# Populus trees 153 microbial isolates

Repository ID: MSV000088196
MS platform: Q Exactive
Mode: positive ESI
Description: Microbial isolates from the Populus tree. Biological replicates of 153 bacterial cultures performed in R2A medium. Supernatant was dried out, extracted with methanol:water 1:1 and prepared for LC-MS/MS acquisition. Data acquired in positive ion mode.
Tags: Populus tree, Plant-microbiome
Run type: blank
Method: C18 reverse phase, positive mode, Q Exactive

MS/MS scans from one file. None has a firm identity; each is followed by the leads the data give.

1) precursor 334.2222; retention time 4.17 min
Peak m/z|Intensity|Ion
101.060|427|C5H9O2+
109.065|97|C7H9O+
111.081|338|C7H11O+
113.060|999|C6H9O2+
114.063|99|
115.075|178|C6H11O2+
123.080|201|C8H11O+
131.070|74|C6H11O3+
137.096|115|C9H13O+
169.086|194|C9H13O3+
229.985|64|
293.136|119|
313.014|100|
313.028|72|
Result: Ion C16H32NO6+, likely [M+NH4]+ of C16H28O6; structure open. Confidence 0.83.

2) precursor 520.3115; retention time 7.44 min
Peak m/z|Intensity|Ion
101.060|225|C5H9O2+
105.070|999|C8H9+
109.065|145|C7H9O+
109.101|124|C8H13+
111.080|225|C7H11O+
113.060|288|C6H9O2+
115.075|211|C6H11O2+
121.101|135|C9H13+
123.080|496|C8H11O+
127.075|100|C7H11O2+
131.070|108|C6H11O3+
133.086|123|C6H13O3+
137.096|160|C9H13O+
169.086|195|C9H13O3+
Result: Tentative composition C25H46NO10+. Confidence 0.86.

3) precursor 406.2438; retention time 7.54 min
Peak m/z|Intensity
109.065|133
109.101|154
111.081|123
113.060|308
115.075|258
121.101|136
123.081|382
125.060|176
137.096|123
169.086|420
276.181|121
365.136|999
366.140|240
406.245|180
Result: Fragments with one fitting formula: 137.096 C9H13O+, 125.060 C7H9O2+, 123.081 C8H11O+, 121.101 C9H13+, 115.075 C6H11O2+, 113.060 C6H9O2+, 111.081 C7H11O+, 109.101 C8H13+, 109.065 C7H9O+. Formula: undetermined. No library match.

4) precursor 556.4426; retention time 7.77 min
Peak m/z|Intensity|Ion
123.042|19|
123.081|23|
131.070|37|
133.086|999|C6H13O3+
134.089|39|
177.112|294|C8H17O4+
178.116|21|
195.123|21|
221.138|42|C10H21O5+
239.149|22|
283.175|46|C12H27O7+
327.202|59|C14H31O8+
371.228|205|C16H35O9+
372.231|23|
Result: [M+NH4]+ of C28H58O9; a weak lead is Octaethylene glycol monododecyl ether, CCCCCCCCCCCCOCCOCCOCCOCCOCCOCCOCCOCCO or something close to it. Likely class: Organooxygen compounds. Confidence 0.68.
Structure candidates for C28H58O9 [M+NH4]+, most likely first: 68% Octaethylene glycol monododecyl ether, CCCCCCCCCCCCOCCOCCOCCOCCOCCOCCOCCOCCO; 32% none of these

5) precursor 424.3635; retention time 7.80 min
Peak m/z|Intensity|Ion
101.060|13|
113.060|19|
123.042|36|
123.081|22|
133.086|945|
134.089|33|
137.058|17|
151.097|101|C6H15O4+
177.112|160|
195.123|77|C8H19O5+
237.110|22|
239.149|999|C10H23O6+
240.153|75|
295.151|14|
Result: Likely Laureth-5, CCCCCCCCCCCCOCCOCCOCCOCCOCCO or a close isomer (C22H46O6, [M+NH4]+). Confidence 0.79.
Structure candidates for C22H46O6 [M+NH4]+, most likely first: 44% Laureth-5, CCCCCCCCCCCCOCCOCCOCCOCCOCCO; 17% CCCCCCCCCCC(C)OCCOCCOCCOCCOCCO; 4% CCCCCCCCCC(CC)OCCOCCOCCOCCOCCO; 3% CCCCCCCC(CCCC)OCCOCCOCCOCCOCCO; 32% none of these

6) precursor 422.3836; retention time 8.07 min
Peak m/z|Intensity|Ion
101.060|51|C5H9O2+
107.070|36|
111.080|42|C7H11O+
113.060|69|C6H9O2+
115.075|51|C6H11O2+
123.080|81|C8H11O+
133.086|344|
151.097|59|C6H15O4+
169.086|53|
177.112|58|
195.123|999|C8H19O5+
196.126|69|
239.149|53|
422.378|174|
Result: Ion C23H52NO5+, likely [M+NH4]+ of C23H48O5; structure open. Confidence 0.84.
Structure candidates for C23H48O5 [M+NH4]+, most likely first: 48% 2-[2-[2-(2-pentadecoxyethoxy)ethoxy]ethoxy]ethanol, CCCCCCCCCCCCCCCOCCOCCOCCOCCO; 52% none of these

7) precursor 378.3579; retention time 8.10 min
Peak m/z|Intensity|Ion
101.060|83|C5H9O2+
107.070|47|C4H11O3+
109.065|63|C7H9O+
111.080|94|C7H11O+
113.060|82|C6H9O2+
115.075|98|C6H11O2+
123.080|96|C8H11O+
133.086|217|
141.091|79|C8H13O2+
151.097|999|C6H15O4+
195.123|132|
313.781|41|
337.125|49|
337.162|70|
Result: [M+NH4]+ of C21H44O4; a weak lead is 2-[2-(2-pentadecoxyethoxy)ethoxy]ethanol, CCCCCCCCCCCCCCCOCCOCCOCCO or something close to it. Confidence 0.53.
Structure candidates for C21H44O4 [M+NH4]+, most likely first: 53% 2-[2-(2-pentadecoxyethoxy)ethoxy]ethanol, CCCCCCCCCCCCCCCOCCOCCOCCO; 47% none of these

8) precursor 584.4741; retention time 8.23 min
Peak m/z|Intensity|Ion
123.080|16|
130.086|14|
131.070|29|
133.086|999|C6H13O3+
134.089|50|
177.112|308|C8H17O4+
178.116|21|
195.123|16|
221.138|39|
239.149|30|
283.175|44|C12H27O7+
327.201|50|C14H31O8+
371.228|190|C16H35O9+
372.232|27|
Result: Tentative composition C30H66NO9+. Confidence 0.66.
Structure candidates for C30H62O9 [M+NH4]+, most likely first: 47% CCCCCCCCCCCCCCOCCOCCOCCOCCOCCOCCOCCOCCO; 53% none of these

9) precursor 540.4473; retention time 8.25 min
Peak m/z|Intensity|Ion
115.075|10|
123.042|15|
123.080|20|
131.070|23|
133.086|999|
134.089|41|
177.112|281|
178.116|12|
195.123|25|
221.139|42|
239.149|60|C10H23O6+
283.175|59|C12H27O7+
327.201|343|C14H31O8+
328.205|28|
Result: [M+NH4]+ of C28H58O8; a weak lead is CCCCCCCCCCCCCCOCCOCCOCCOCCOCCOCCOCCO or something close to it. Confidence 0.51.
Structure candidates for C28H58O8 [M+NH4]+, most likely first: 51% CCCCCCCCCCCCCCOCCOCCOCCOCCOCCOCCOCCO; 3% CCCCCCCCCCCCC(C)OCCOCCOCCOCCOCCOCCOCCO (in silico); 46% none of these

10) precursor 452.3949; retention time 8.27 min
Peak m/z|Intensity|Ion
115.075|13|
123.042|18|
123.080|19|
133.086|999|
134.089|40|
151.097|100|C6H15O4+
177.112|151|
195.123|88|C8H19O5+
209.079|15|
221.138|10|
239.149|988|C10H23O6+
240.153|71|
371.163|11|
Result: Ion C24H54NO6+, likely [M+NH4]+ of C24H50O6; structure open. Confidence 0.75.
Structure candidates for C24H50O6 [M+NH4]+, most likely first: 30% CCCCCCCCCCCCCCOCCOCCOCCOCCOCCO; 5% CCCCCCCCCCCCC(C)OCCOCCOCCOCCOCCO (in silico); 65% none of these

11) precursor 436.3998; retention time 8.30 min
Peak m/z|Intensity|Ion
101.060|93|C5H9O2+
109.065|50|C7H9O+
111.081|56|C7H11O+
113.060|77|C6H9O2+
115.075|39|
123.042|67|
123.080|75|C8H11O+
133.086|339|
169.086|39|
177.112|76|
195.123|999|C8H19O5+
196.126|71|
209.078|61|
436.394|242|
Result: [M+NH4]+ of C24H50O5; a weak lead is 2-[2-[2-(2-hexadecoxyethoxy)ethoxy]ethoxy]ethanol, CCCCCCCCCCCCCCCCOCCOCCOCCOCCO or something close to it. Confidence 0.67.
Structure candidates for C24H50O5 [M+NH4]+, most likely first: 67% 2-[2-[2-(2-hexadecoxyethoxy)ethoxy]ethoxy]ethanol, CCCCCCCCCCCCCCCCOCCOCCOCCOCCO; 33% none of these

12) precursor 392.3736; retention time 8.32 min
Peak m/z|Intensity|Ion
101.060|190|C5H9O2+
109.065|77|C7H9O+
111.080|162|C7H11O+
113.060|278|C6H9O2+
115.075|102|C6H11O2+
123.080|243|C8H11O+
133.086|184|
137.096|79|C9H13O+
141.091|76|C8H13O2+
151.097|999|C6H15O4+
157.086|84|
169.086|95|
195.123|130|
351.142|102|
Result: Tentative composition C22H50NO4+. Confidence 0.68.
Structure candidates for C22H46O4 [M+NH4]+, most likely first: 32% 2-[2-(2-hexadecoxyethoxy)ethoxy]ethanol, CCCCCCCCCCCCCCCCOCCOCCOCCO; 68% none of these

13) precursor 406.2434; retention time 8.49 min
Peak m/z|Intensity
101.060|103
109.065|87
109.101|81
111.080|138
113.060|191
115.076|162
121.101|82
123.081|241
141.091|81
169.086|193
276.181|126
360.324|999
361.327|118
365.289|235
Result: Tentative composition C19H36NO8+. The call may need more than this one scan.

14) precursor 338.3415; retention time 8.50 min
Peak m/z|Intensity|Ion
109.101|228|C8H13+
111.117|194|C8H15+
121.101|240|C9H13+
123.080|142|C8H11O+
123.117|203|C9H15+
125.096|131|C8H13O+
135.117|177|C10H15+
139.112|155|C9H15O+
149.133|199|C11H17+
163.148|144|C12H19+
209.079|353|
303.305|473|C22H39+
321.315|381|C22H41O+
338.342|999|C22H44NO+ (precursor)
Result: Tentatively the lipid FA 22:1 amide (C22H43NO, [M+H]+). Confidence 0.58.

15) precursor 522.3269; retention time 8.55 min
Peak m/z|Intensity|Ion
101.060|621|C5H9O2+
109.065|266|C7H9O+
109.101|210|C8H13+
111.081|563|C7H11O+
113.060|687|C6H9O2+
115.075|345|C6H11O2+
121.101|227|C9H13+
123.080|999|C8H11O+
131.070|295|C6H11O3+
137.096|242|C9H13O+
139.075|211|C8H11O2+
141.091|210|C8H13O2+
153.091|222|C9H13O2+
157.086|288|C8H13O3+
Result: Tentative composition C25H48NO10+. Confidence 0.52.

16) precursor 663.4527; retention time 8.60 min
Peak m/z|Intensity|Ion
109.065|18|
113.060|28|
123.042|19|
123.080|46|C8H11O+
141.091|17|
439.204|143|C26H32O4P+
440.206|20|
495.266|999|C30H40O4P+
496.270|166|
551.329|600|C34H48O4P+
552.332|130|
562.145|18|
607.392|105|C38H56O4P+
608.396|22|
Result: [M+H]+ of C42H63O4P, probably Tris(2,4-di-tert-butylphenyl)phosphate, CC(C)(C)c1ccc(OP(=O)(Oc2ccc(C(C)(C)C)cc2C(C)(C)C)Oc2ccc(C(C)(C)C)cc2C(C)(C)C)c(C(C)(C)C)c1. Likely class: Organic phosphoric acids and derivatives. Confidence 0.82.
Structure candidates for C42H63O4P [M+H]+, most likely first: 82% Tris(2,4-di-tert-butylphenyl)phosphate, CC(C)(C)c1ccc(OP(=O)(Oc2ccc(C(C)(C)C)cc2C(C)(C)C)Oc2ccc(C(C)(C)C)cc2C(C)(C)C)c(C(C)(C)C)c1; 18% none of these

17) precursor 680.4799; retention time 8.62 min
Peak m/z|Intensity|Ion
115.075|14|
123.042|16|
123.081|30|
383.141|15|
439.204|59|C26H32O4P+
495.266|752|C30H40O4P+
496.270|159|
496.304|12|
551.329|999|C34H48O4P+
552.332|288|
607.392|522|C38H56O4P+
608.395|191|
663.455|113|C42H64O4P+
664.458|39|
Result: [M+NH4]+ of C42H63O4P, probably Tris(2,4-di-tert-butylphenyl)phosphate, CC(C)(C)c1ccc(OP(=O)(Oc2ccc(C(C)(C)C)cc2C(C)(C)C)Oc2ccc(C(C)(C)C)cc2C(C)(C)C)c(C(C)(C)C)c1. Confidence 0.80.
Structure candidates for C42H63O4P [M+NH4]+, most likely first: 80% Tris(2,4-di-tert-butylphenyl)phosphate, CC(C)(C)c1ccc(OP(=O)(Oc2ccc(C(C)(C)C)cc2C(C)(C)C)Oc2ccc(C(C)(C)C)cc2C(C)(C)C)c(C(C)(C)C)c1; 20% none of these

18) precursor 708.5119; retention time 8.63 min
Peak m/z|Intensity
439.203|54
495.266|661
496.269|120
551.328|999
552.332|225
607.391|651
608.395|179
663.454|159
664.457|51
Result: Precursor loses C2H7N to 663.454. Tentative formulas, best first: C44H71NO4P+ (score 0.16, explains 69%). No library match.

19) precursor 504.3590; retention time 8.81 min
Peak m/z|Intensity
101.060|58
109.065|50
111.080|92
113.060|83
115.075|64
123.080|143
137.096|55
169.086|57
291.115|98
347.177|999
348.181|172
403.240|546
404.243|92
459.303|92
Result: Fragments with one fitting formula: 137.096 C9H13O+, 123.080 C8H11O+, 115.075 C6H11O2+, 113.060 C6H9O2+, 111.080 C7H11O+, 109.065 C7H9O+, 101.060 C5H9O2+. Formula: undetermined. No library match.

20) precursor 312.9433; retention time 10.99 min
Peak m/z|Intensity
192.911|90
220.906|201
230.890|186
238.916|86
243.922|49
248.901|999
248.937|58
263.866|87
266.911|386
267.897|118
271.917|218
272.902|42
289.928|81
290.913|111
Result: Likely inorganic or metal-containing ion. Confidence 0.80.

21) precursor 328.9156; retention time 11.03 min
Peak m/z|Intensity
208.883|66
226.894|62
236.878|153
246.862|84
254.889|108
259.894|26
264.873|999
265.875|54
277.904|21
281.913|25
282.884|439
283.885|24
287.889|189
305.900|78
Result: Likely inorganic or metal-containing ion. Confidence 0.80.
